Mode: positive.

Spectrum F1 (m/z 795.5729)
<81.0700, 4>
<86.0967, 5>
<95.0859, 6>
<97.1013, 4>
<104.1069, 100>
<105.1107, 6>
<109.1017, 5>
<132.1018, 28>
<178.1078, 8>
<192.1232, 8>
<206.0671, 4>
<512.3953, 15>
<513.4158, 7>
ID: By mass alone: 132.1018 C6H14NO2+, 104.1069 C5H14NO+, 95.0859 C7H11+, 86.0967 C5H12N+. Retention 22.0 min.

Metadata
Source given for the study: environmental samples
MS platform: Q Exactive
Study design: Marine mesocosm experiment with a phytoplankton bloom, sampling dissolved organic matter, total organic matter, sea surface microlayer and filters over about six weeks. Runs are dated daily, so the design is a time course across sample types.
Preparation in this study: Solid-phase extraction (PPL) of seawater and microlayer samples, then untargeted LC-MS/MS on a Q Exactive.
Setting: seaspray mesocosm
Extract: solid-phase extraction (PPL)
Material: total organic matter
Data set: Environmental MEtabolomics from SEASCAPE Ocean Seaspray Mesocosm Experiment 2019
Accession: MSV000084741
